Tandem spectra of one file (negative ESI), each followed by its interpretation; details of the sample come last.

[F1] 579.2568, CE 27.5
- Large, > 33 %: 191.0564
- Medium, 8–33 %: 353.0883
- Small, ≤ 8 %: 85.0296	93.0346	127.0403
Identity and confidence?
Small ions: 85.0296 C4H5O2-. Formula candidates: C28H39N2O11- 0.11.

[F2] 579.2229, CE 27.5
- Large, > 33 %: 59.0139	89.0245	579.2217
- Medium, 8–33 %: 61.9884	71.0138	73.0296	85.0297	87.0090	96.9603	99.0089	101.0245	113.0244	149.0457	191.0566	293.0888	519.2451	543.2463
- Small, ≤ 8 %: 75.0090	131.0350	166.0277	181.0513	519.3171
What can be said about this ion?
Neutral losses: HCl to 543.2463. Small ions: 149.0457 C5H9O5-, 131.0350 C5H7O4-, 113.0244 C5H5O3-, 101.0245 C4H5O3-, 99.0089 C4H3O3-, 89.0245 C3H5O3-, 87.0090 C3H3O3-, 85.0297 C4H5O2-, 75.0090 C2H3O3-, 73.0296 C3H5O2-, 71.0138 C3H3O2-, 59.0139 C2H3O2-. Commonly read as 113.0244 (hexuronic acid or hexose fragment), 89.0245 (lactate), though other structures fit.

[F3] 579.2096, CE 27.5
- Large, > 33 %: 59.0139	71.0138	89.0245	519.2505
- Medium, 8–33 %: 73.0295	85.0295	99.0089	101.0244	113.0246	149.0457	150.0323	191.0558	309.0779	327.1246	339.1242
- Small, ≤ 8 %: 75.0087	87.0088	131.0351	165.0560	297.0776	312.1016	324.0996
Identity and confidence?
Small ions: 149.0457 C5H9O5-, 131.0351 C5H7O4-, 113.0246 C5H5O3-, 101.0244 C4H5O3-, 99.0089 C4H3O3-, 89.0245 C3H5O3-, 87.0088 C3H3O3-, 85.0295 C4H5O2-, 75.0087 C2H3O3-, 73.0295 C3H5O2-, 71.0138 C3H3O2-, 59.0139 C2H3O2-. Commonly read as 89.0245 (lactate), though other structures fit. Formula candidates: C28H35O13- 0.31; C29H31N4O9- 0.12.

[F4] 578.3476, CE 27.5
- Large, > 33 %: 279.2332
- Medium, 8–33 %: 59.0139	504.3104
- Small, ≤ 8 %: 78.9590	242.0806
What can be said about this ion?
A weak lead: LPC 18:2, C26H50NO7P, [M+CH3COO]-. Confidence 0.50.
Peaks: 59.0139 C2H3O2-; 78.9590 O3P-; 279.2332 C18H31O2-; 504.3104 C25H47NO7P- (loss of C3H6O2)

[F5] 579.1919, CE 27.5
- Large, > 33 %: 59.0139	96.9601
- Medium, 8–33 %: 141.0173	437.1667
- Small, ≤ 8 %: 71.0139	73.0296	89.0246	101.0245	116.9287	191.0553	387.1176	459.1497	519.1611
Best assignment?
Small ions: 101.0245 C4H5O3-, 89.0246 C3H5O3-, 71.0139 C3H3O2-, 59.0139 C2H3O2-.

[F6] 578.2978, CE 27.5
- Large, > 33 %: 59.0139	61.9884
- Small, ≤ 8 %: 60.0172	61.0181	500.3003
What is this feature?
Small ions: 59.0139 C2H3O2-. Formula candidates: C30H44NO10- 0.24.

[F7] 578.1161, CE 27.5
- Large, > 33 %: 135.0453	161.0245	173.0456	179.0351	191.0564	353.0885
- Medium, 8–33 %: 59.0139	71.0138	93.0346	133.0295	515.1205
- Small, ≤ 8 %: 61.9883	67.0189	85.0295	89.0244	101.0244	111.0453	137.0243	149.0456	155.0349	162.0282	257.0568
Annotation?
Small ions: 173.0456 C7H9O5-, 155.0349 C7H7O4-, 111.0453 C6H7O2-, 93.0346 C6H5O-, 89.0244 C3H5O3-, 85.0295 C4H5O2-, 71.0138 C3H3O2-, 59.0139 C2H3O2-. Commonly read as 93.0346 (phenolate), though other structures fit. Formula candidates: C25H24NO15- 0.48.

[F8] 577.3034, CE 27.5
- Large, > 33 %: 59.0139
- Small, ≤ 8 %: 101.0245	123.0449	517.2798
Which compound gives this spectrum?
Best ion formula, uncertain: C32H41N4O6-. Confidence 0.51.
Peaks: 59.0139 C2H3O2-

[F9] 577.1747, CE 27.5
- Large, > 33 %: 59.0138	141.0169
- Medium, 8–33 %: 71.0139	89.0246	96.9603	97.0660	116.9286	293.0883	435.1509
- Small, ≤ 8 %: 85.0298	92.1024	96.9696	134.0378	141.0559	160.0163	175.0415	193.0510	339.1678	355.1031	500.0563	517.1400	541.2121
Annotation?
Small ions: 141.0559 C7H9O3-, 97.0660 C6H9O-, 89.0246 C3H5O3-, 71.0139 C3H3O2-, 59.0138 C2H3O2-.

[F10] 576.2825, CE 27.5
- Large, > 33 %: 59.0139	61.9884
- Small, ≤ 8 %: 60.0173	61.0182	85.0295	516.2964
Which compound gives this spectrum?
Small ions: 59.0139 C2H3O2-. Formula candidates: C30H42NO10- 0.29.

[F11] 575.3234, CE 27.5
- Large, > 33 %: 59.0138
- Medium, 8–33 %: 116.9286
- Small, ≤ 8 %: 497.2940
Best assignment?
Best ion formula, uncertain: C32H47O9-. Confidence 0.54.
Candidates for C32H48O9 [M-H]-, with the chance of each: Oleandrin, COC1CC(OC2CCC3(C)C(CCC4C3CCC3(C)C(C5=CC(=O)OC5)C(OC(C)=O)CC43O)C2)OC(C)C1O 30%; something else 70%
Peaks: 59.0138 C2H3O2-

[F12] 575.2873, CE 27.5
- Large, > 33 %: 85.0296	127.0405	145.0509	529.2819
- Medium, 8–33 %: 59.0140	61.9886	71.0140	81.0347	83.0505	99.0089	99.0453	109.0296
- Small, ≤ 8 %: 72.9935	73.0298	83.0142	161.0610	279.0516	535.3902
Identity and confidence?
Neutral losses: CH2O2 to 529.2819. Formula candidates: C31H43O10- 0.58; C32H39N4O6- 0.27. Under C31H43O10-: assigned ions: 529.2819 C30H41O8-, 279.0516 C13H11O7-, 161.0610 C10H9O2-, 145.0509 C6H9O4-, 127.0405 C6H7O3-, 109.0296 C6H5O2-, 99.0453 C5H7O2-, 99.0089 C4H3O3-, 85.0296 C4H5O2-, 83.0505 C5H7O-, 83.0142 C4H3O2-, 81.0347 C5H5O-, 73.0298 C3H5O2-, 72.9935 C2HO3-, 71.0140 C3H3O2-, 59.0140 C2H3O2-.

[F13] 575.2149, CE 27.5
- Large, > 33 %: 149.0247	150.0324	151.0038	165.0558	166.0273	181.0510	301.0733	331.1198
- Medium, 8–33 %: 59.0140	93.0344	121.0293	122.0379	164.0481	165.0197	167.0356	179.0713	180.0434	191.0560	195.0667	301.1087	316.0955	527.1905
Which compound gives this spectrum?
Small ions: 93.0344 C6H5O-, 59.0140 C2H3O2-. Formula candidates: C30H31N4O8- 0.11.

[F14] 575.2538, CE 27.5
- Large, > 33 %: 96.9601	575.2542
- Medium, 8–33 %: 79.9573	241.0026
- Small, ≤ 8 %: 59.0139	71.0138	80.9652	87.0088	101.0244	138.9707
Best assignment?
Best ion formula, uncertain: C27H43O11S-. Confidence 0.61.
Candidates for C27H44O11S [M-H]-, with the chance of each: C=CC1CCC2C3CCC4C(OC5OC(CO)C(O)C(OS(=O)(=O)O)C5O)C(O)CCC4(CO)C3CCC12C 34%; CC(O)C1C(OC2OC(COS(=O)(=O)O)C(O)C(O)C2O)CC2C3CC=C4CC(O)CCC4(C)C3CCC21C 7%; something else 59%
Peaks: 59.0139 C2H3O2-; 80.9652 HO3S-; 96.9601 HO4S-; 101.0244 C4H5O3-; 138.9707 C2H3O5S-; 241.0026 C6H9O8S-; 575.2542 precursor

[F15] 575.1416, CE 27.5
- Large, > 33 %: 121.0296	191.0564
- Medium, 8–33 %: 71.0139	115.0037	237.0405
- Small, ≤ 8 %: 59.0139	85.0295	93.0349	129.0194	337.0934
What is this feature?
Formula candidates: C27H27O14- 0.58; C28H23N4O10- 0.09. Top candidate: [M-H]- of C27H28O14. Under C27H27O14-: peaks explained: 337.0934 C16H17O8-, 237.0405 C11H9O6-, 191.0564 C7H11O6-, 121.0296 C7H5O2-, 115.0037 C4H3O4-, 85.0295 C4H5O2-, 71.0139 C3H3O2-.

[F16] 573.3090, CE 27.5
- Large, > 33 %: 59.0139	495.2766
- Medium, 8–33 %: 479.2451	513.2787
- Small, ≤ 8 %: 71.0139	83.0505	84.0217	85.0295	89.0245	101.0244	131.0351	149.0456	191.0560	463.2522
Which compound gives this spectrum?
Small ions: 89.0245 C3H5O3-, 85.0295 C4H5O2-, 71.0139 C3H3O2-, 59.0139 C2H3O2-. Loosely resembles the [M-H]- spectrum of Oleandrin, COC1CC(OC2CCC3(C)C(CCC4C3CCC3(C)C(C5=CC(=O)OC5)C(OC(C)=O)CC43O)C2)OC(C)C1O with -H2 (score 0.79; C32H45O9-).

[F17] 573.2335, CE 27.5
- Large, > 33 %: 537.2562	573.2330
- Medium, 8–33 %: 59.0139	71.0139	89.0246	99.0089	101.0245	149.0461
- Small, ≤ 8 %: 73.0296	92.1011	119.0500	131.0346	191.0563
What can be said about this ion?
C24H42ClO13-; most likely C24H42O13 as [M+Cl]-. No structure assigned. Confidence 0.89.
Peaks: 59.0139 C2H3O2-; 71.0139 C3H3O2-; 73.0296 C3H5O2-; 89.0246 C3H5O3-; 99.0089 C4H3O3-; 101.0245 C4H5O3-; 131.0346 C5H7O4-; 149.0461 C5H9O5-; 191.0563 C7H11O6-; 537.2562 C24H41O13- (loss of HCl); 573.2330 precursor

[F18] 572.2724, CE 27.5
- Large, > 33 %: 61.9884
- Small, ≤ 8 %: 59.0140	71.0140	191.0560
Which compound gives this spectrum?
Small ions: 59.0140 C2H3O2-. Formula candidates: C27H42NO12- 0.35.

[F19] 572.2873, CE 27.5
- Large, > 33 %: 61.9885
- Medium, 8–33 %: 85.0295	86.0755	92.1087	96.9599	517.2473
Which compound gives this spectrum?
Best ion formula, uncertain: C32H38N5O5-. Confidence 0.51.
Peaks: 85.0295 C4H5O2-; 517.2473 C29H33N4O5- (loss of C3H5N)

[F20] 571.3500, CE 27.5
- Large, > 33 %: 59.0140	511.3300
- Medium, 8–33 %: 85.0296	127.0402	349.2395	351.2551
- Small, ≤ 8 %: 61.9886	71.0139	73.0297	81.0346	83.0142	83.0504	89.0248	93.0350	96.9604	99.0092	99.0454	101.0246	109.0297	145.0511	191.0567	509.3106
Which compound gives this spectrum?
Neutral losses: C2H4O2 to 511.3300. Small ions: 127.0402 C6H7O3-, 109.0297 C6H5O2-, 85.0296 C4H5O2-, 81.0346 C5H5O-, 71.0139 C3H3O2-, 59.0140 C2H3O2-. Formula candidates: C31H47N4O6- 0.48.

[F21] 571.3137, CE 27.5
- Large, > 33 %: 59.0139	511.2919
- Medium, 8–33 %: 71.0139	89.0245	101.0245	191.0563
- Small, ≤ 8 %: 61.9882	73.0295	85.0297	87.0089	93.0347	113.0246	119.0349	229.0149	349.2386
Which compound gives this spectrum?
Best ion formula, uncertain: C29H47O11-. Confidence 0.71.
Peaks: 59.0139 C2H3O2-; 71.0139 C3H3O2-; 85.0297 C4H5O2-; 89.0245 C3H5O3-; 101.0245 C4H5O3-; 191.0563 C7H11O6-; 349.2386 C21H33O4-; 511.2919 C27H43O9- (loss of C2H4O2)

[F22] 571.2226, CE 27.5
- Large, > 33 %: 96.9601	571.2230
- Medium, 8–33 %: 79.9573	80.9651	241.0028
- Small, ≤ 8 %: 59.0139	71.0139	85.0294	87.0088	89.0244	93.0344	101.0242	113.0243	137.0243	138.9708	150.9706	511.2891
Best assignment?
Small ions: 101.0242 C4H5O3-, 71.0139 C3H3O2-, 59.0139 C2H3O2-. Formula candidates: C27H39O11S- 0.26.

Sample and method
Source given for the study: Crataegus pinnatifida
Acquired on: Q Exactive
Dataset: Reference metabolome of Crataegus pinnatifida, several tissues, redundant spectra removed
